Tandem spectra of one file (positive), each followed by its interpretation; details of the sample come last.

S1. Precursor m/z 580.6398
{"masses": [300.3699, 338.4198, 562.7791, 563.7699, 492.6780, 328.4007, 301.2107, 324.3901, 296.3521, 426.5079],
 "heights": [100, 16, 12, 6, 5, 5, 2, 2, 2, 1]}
Composition C39H82NO+; not identified further. This scan alone may not settle the call. Observed at 72.9 min.

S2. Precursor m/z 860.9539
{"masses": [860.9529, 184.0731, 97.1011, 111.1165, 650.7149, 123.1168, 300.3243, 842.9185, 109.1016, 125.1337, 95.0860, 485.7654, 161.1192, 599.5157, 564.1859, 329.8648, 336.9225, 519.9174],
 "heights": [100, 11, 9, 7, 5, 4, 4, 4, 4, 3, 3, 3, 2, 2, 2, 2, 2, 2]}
Fragments with one fitting formula: 123.1168 C9H15+, 111.1165 C8H15+, 109.1016 C8H13+, 97.1011 C7H13+, 95.0860 C7H11+. No formula scored well. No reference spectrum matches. Observed at 73.6 min.

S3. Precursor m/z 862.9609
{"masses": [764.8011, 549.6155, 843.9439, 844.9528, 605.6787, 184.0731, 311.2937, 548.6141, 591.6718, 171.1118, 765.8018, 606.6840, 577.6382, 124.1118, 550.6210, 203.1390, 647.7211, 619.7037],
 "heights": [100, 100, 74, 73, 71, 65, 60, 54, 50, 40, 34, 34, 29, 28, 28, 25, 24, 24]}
Precursor loses H2O to 844.9528. Fragments with one fitting formula: 124.1118 C8H14N+. No formula scored well. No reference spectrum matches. Observed at 73.7 min.

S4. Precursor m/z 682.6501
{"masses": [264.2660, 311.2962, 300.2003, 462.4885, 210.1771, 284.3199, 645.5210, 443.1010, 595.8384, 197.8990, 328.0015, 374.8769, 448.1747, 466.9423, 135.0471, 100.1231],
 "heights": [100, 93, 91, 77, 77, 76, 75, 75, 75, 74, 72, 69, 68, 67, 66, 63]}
Best ion formula, uncertain: C46H84NO2+. Observed at 73.1 min.

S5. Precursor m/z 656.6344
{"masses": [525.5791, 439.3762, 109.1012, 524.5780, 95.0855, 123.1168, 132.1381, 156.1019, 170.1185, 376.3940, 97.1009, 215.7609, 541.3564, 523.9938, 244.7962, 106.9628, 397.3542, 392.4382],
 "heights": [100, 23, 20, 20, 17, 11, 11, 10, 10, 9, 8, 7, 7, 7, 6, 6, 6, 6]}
Best ion formula, uncertain: C44H82NO2+. This scan alone may not settle the call. Observed at 73.2 min.

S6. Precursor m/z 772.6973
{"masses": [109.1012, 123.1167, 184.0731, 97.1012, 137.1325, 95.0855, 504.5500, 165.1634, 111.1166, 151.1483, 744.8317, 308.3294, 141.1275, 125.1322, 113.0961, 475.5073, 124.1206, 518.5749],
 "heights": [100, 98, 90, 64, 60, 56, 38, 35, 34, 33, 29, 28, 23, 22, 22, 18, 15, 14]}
Fragments with one fitting formula: 165.1634 C12H21+, 151.1483 C11H19+, 137.1325 C10H17+, 125.1322 C9H17+, 123.1167 C9H15+, 111.1166 C8H15+, 109.1012 C8H13+, 97.1012 C7H13+, 95.0855 C7H11+. No formula scored well. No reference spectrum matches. Observed at 73.0 min.

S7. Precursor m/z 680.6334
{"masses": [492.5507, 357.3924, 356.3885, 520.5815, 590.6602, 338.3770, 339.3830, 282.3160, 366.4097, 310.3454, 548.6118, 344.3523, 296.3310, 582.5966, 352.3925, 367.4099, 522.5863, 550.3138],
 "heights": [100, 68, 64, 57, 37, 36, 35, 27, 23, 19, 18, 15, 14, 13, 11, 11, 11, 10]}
No formula scored well. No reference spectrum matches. Observed at 72.6 min.

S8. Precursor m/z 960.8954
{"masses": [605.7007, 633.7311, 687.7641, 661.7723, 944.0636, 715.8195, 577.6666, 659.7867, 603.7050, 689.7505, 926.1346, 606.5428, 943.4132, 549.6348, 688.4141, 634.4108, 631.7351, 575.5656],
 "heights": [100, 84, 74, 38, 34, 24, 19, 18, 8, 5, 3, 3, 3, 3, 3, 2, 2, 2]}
Best ion formula, uncertain: C61H118NO6+. Observed at 72.8 min.

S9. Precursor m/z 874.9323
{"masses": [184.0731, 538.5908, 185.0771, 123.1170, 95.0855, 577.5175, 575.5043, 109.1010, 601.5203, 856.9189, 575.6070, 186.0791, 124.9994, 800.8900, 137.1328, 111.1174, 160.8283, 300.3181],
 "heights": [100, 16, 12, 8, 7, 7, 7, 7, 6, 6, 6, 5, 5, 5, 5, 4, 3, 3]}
Fragments with one fitting formula: 123.1170 C9H15+, 109.1010 C8H13+, 95.0855 C7H11+. No formula scored well. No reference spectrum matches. Observed at 72.9 min.

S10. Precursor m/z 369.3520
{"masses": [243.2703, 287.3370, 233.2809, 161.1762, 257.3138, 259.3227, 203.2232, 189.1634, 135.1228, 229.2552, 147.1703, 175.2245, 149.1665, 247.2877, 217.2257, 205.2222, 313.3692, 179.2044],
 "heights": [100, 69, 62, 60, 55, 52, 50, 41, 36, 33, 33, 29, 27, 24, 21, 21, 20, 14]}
Composition C27H45+; not identified further. This scan alone may not settle the call. Some main peaks are unassigned, so the spectrum may be mixed. Observed at 73.7 min.

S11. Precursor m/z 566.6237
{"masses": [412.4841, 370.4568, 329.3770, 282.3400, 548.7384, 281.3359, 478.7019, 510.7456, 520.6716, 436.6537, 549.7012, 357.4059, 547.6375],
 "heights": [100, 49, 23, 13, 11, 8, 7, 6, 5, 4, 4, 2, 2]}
Composition C38H80NO+; not identified further. This scan alone may not settle the call. Observed at 72.8 min.

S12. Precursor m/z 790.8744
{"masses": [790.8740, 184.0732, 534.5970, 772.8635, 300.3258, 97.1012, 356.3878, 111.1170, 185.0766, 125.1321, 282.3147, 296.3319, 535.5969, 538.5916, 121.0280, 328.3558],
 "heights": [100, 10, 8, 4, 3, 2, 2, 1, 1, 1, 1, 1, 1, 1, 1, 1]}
Precursor loses H2O to 772.8635. Fragments with one fitting formula: 125.1321 C9H17+, 111.1170 C8H15+, 97.1012 C7H13+. No formula scored well. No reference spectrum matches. Observed at 73.4 min.

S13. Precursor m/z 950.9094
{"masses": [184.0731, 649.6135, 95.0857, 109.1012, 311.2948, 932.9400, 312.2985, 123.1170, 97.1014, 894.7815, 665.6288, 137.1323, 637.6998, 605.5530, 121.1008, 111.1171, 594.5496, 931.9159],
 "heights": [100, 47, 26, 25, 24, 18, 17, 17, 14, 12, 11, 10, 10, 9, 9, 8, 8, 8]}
Fragments with one fitting formula: 137.1323 C10H17+, 123.1170 C9H15+, 121.1008 C9H13+, 111.1171 C8H15+, 109.1012 C8H13+, 97.1014 C7H13+, 95.0857 C7H11+. No formula scored well. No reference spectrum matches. Observed at 72.6 min.

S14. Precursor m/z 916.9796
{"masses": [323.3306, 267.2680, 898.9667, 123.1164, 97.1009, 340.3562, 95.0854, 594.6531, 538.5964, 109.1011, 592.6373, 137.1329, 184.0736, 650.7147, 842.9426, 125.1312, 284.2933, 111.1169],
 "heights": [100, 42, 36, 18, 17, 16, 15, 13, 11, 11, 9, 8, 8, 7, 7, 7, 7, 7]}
Precursor loses H2O to 898.9667. Fragments with one fitting formula: 137.1329 C10H17+, 123.1164 C9H15+, 111.1169 C8H15+, 109.1011 C8H13+, 97.1009 C7H13+, 95.0854 C7H11+. No formula scored well. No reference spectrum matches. Observed at 73.3 min.

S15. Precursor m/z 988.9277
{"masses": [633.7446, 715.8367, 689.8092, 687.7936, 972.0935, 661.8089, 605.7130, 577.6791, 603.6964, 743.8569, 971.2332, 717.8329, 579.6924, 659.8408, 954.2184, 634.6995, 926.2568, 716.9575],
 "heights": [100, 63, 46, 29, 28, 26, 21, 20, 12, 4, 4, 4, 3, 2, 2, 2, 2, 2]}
Best ion formula, uncertain: C63H122NO6+. This scan alone may not settle the call. Observed at 73.3 min.

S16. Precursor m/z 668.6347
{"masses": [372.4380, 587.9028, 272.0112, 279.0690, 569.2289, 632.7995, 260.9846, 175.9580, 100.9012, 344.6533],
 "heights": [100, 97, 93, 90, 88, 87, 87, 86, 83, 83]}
Best ion formula, uncertain: C45H82NO2+. This scan alone may not settle the call. Observed at 73.0 min.

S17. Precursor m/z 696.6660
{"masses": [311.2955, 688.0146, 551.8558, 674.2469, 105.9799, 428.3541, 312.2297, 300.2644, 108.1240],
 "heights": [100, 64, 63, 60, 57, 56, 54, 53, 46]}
Best ion formula, uncertain: C47H86NO2+. Observed at 73.5 min.

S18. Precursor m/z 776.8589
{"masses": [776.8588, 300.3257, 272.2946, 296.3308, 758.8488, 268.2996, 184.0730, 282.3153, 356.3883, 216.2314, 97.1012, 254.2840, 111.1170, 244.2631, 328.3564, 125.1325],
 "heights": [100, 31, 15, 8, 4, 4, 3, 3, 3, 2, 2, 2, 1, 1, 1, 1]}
Precursor loses H2O to 758.8488. Fragments with one fitting formula: 97.1012 C7H13+. No formula scored well. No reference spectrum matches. Observed at 73.4 min.

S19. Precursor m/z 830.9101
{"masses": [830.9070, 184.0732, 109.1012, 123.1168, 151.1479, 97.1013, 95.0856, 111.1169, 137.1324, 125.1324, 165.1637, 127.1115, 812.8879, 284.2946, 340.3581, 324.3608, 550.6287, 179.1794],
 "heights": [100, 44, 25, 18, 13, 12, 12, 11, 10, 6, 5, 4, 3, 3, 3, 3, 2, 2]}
Fragments with one fitting formula: 165.1637 C12H21+, 151.1479 C11H19+, 137.1324 C10H17+, 125.1324 C9H17+, 123.1168 C9H15+, 111.1169 C8H15+, 109.1012 C8H13+, 97.1013 C7H13+, 95.0856 C7H11+. No formula scored well. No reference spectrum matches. Observed at 73.1 min.

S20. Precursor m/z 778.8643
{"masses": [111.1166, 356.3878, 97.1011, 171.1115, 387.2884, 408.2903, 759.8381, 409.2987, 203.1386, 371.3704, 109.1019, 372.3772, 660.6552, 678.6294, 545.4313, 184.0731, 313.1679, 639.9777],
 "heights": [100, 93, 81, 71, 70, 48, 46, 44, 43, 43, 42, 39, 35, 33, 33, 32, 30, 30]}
Fragments with one fitting formula: 111.1166 C8H15+, 109.1019 C8H13+, 97.1011 C7H13+. No formula scored well. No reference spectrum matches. Observed at 72.5 min.

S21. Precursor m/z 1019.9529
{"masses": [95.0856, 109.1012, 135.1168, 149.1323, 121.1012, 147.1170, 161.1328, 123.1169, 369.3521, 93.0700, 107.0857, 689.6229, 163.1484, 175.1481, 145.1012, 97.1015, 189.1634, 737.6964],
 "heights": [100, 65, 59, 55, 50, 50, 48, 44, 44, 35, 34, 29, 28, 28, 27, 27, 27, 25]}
Fragments with one fitting formula: 163.1484 C12H19+, 161.1328 C12H17+, 149.1323 C11H17+, 147.1170 C11H15+, 145.1012 C11H13+, 135.1168 C10H15+, 123.1169 C9H15+, 121.1012 C9H13+, 109.1012 C8H13+, 107.0857 C8H11+, 97.1015 C7H13+, 95.0856 C7H11+, 93.0700 C7H9+. No formula scored well. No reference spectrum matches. Observed at 72.8 min.

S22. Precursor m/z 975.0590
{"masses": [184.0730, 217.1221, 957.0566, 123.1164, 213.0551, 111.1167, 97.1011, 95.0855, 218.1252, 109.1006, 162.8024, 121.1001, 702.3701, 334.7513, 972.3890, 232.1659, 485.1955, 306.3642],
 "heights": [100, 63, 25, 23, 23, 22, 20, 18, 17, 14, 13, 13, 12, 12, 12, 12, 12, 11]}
Fragments with one fitting formula: 123.1164 C9H15+, 111.1167 C8H15+, 109.1006 C8H13+, 97.1011 C7H13+, 95.0855 C7H11+. No formula scored well. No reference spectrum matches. Observed at 73.8 min.

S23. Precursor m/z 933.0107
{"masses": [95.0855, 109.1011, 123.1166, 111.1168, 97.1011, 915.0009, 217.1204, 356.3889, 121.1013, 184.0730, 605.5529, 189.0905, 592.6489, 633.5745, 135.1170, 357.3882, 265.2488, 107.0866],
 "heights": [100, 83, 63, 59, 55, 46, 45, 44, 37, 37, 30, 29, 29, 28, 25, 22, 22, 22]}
Precursor loses H2O to 915.0009. Fragments with one fitting formula: 135.1170 C10H15+, 123.1166 C9H15+, 121.1013 C9H13+, 111.1168 C8H15+, 109.1011 C8H13+, 107.0866 C8H11+, 97.1011 C7H13+, 95.0855 C7H11+. No formula scored well. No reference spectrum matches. Observed at 73.3 min.

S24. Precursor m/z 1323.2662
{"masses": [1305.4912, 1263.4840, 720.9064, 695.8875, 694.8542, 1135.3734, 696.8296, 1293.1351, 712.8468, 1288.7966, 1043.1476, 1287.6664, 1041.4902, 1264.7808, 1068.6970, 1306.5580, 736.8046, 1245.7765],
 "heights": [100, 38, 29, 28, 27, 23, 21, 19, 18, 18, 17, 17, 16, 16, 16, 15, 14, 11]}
Best ion formula, uncertain: C90H164NO4+. Another ion of the same compound would help confirm this. Some main peaks are unassigned, so the spectrum may be mixed. Observed at 73.7 min.

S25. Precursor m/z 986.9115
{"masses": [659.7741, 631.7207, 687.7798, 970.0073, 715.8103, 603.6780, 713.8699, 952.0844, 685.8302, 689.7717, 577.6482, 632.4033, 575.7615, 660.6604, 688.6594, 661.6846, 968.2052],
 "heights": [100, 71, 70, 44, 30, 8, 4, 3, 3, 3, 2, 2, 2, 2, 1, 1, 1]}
Best ion formula, uncertain: C63H120NO6+. This scan alone may not settle the call. Observed at 72.8 min.

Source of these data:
Organism or sample type: Homo sapiens
Acquired on: LTQ Orbitrap Velos
Time: 12 h
Method: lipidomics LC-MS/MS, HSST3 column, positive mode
Material: primary lung fibroblasts
Treatment: mock infection (control)
Data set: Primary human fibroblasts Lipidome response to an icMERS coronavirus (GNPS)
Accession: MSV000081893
